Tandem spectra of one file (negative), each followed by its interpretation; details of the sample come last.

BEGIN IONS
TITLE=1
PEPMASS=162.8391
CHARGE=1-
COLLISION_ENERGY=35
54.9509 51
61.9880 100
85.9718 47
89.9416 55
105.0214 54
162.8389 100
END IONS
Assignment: Reads as inorganic or metal-containing ion. Estimated probability 0.65. RT 5.4 min.

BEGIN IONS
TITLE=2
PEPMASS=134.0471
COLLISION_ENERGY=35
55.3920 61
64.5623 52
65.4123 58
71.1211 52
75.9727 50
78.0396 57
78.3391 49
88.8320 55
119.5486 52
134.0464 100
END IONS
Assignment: Tentative composition C5H4N5-. A better scan would help confirm this. Some main peaks are unassigned, so the spectrum may be mixed. RT 5.4 min.

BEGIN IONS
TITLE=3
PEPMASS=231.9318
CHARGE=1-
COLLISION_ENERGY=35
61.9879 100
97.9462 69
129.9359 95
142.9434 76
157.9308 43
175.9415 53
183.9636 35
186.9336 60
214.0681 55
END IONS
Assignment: Reads as inorganic or metal-containing ion. Estimated probability 0.80. RT 5.4 min.

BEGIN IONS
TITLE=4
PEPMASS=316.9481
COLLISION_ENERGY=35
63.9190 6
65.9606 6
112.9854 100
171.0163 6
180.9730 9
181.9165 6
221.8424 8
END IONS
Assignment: Reads as salt cluster ion (C5H5O10Na4-). Estimated probability 0.82. RT 5.4 min.

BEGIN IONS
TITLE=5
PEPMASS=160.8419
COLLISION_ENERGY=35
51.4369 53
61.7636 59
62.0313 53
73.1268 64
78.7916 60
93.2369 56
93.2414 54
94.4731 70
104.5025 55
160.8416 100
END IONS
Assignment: Reads as inorganic or metal-containing ion. A better scan would help confirm this. Estimated probability 0.77. RT 5.4 min.

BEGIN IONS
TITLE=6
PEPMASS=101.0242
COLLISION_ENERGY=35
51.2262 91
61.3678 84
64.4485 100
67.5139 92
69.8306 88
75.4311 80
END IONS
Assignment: Tentative composition C4H5O3-. May be an in-source fragment. Some main peaks are unassigned, so the spectrum may be mixed. RT 5.4 min.

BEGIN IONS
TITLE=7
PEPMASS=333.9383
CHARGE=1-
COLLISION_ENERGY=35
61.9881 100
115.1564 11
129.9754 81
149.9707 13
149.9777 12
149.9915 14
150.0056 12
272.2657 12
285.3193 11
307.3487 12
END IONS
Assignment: Reads as salt cluster ion (C4NO7F6Na2-). Estimated probability 0.97. RT 5.4 min.

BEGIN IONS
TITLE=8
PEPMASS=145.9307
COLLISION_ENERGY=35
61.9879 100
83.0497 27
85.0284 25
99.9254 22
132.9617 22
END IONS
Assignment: Reads as inorganic or metal-containing ion. Estimated probability 0.65. RT 5.5 min.

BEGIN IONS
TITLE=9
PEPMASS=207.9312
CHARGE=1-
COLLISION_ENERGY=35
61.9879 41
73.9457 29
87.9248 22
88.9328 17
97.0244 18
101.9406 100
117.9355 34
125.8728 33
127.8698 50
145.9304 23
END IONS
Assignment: Reads as inorganic or metal-containing ion. Estimated probability 0.80. RT 5.5 min.

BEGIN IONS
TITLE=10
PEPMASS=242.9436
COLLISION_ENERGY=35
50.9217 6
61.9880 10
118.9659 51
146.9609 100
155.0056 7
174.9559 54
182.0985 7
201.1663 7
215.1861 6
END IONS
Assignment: Reads as inorganic or metal-containing ion. A better scan would help confirm this. Estimated probability 0.78. RT 5.5 min.

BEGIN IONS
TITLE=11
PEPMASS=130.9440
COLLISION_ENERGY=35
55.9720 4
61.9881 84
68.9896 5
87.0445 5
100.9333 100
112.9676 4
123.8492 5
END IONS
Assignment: Reads as inorganic or metal-containing ion. Estimated probability 0.80. The spectrum may be mixed. RT 5.5 min.

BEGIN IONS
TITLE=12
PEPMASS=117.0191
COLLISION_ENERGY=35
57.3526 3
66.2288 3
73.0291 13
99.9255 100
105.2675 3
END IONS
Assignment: Composition C4H5O4-; not identified further. Some main peaks are unassigned, so the spectrum may be mixed. The spectrum may be mixed. RT 5.5 min.

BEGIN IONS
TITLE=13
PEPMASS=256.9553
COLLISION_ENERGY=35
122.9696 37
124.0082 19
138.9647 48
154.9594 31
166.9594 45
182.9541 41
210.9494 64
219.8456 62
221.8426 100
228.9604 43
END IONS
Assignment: Reads as inorganic or metal-containing ion. Estimated probability 0.80. RT 5.5 min.

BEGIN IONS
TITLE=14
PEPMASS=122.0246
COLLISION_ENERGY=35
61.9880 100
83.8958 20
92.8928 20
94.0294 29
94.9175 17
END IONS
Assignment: Tentative composition C6H4NO2-. A better scan would help confirm this. Some main peaks are unassigned, so the spectrum may be mixed. RT 5.5 min.

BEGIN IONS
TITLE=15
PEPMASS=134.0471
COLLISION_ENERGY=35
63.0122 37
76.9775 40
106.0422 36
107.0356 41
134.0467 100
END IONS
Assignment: Ion C5H4N5-, likely [M-H]- of C5H5N5; structure open. Estimated probability 0.86. RT 5.5 min.
Chance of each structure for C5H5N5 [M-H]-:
  Adenine, Nc1nc[nH]c2ncnc1-2: 0.41
  1H-Pyrazolo[3,4-d]pyrimidin-4-amine, Nc1ncnc2[nH]ncc12: 0.12
  6H-triazolo[5,1-d][1,2,5]triazepine, C1=Cn2nncc2C=NN1: 0.04
  something else: 0.43
Assigned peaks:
  107.0356 C4H3N4-
  134.0467 C5H4N5- (precursor)

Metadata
Sample origin: Vibrio cholerae
Mass spectrometer: Thermo Fusion Orbitrap
Method: rp neg
Strain: N16961 background
Material: bacterial cells
Run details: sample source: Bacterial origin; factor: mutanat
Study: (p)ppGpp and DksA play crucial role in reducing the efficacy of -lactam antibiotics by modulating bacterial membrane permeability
